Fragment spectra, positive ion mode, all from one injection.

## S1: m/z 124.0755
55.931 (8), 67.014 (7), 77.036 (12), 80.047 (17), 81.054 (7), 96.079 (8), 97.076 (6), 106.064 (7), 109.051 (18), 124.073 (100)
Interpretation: No annotation. RT = 37 s

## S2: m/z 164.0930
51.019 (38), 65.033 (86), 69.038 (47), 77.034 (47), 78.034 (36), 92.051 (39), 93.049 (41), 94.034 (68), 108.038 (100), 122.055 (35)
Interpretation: The ion is C7H10N5+. A better scan would help confirm this. Some main peaks are unassigned, so the spectrum may be mixed. RT = 28 s

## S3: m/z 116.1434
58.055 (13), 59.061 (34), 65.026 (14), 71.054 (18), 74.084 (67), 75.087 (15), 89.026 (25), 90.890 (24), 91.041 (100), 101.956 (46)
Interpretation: Ion formula probably C7H18N+. A better scan would help confirm this. Some main peaks are unassigned, so the spectrum may be mixed. RT = 29 s

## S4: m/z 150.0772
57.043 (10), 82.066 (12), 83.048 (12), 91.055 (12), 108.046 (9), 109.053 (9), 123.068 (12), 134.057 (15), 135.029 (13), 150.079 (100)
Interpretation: Mass differences fit HCN to 123.068. By mass alone: 82.066 C5H8N+. RT = 41 s

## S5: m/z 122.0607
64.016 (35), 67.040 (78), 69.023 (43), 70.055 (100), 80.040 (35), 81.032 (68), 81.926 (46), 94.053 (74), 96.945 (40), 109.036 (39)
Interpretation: The ion is C7H8NO+. A better scan would help confirm this. RT = 31 s

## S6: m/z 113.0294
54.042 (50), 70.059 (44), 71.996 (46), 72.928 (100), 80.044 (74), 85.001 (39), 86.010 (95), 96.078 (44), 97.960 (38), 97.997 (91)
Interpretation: No confident match or formula. RT = 33 s

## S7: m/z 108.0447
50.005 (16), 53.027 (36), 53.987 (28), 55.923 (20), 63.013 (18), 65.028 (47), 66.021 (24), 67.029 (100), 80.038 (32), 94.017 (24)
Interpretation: Ion formula probably C6H6NO+. A better scan would help confirm this. Some main peaks are unassigned, so the spectrum may be mixed. RT = 23 s

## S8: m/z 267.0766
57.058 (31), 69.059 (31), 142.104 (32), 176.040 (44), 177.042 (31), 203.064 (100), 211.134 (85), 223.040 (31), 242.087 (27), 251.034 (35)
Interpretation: Ion formula probably C10H16N2NaO3S+. A better scan would help confirm this. Some main peaks are unassigned, so the spectrum may be mixed. RT = 24 s

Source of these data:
Organism: Antarctic bacteria
Acquired on: Agilent QTOF
Treatment: untreated control
Medium: GYA
Project: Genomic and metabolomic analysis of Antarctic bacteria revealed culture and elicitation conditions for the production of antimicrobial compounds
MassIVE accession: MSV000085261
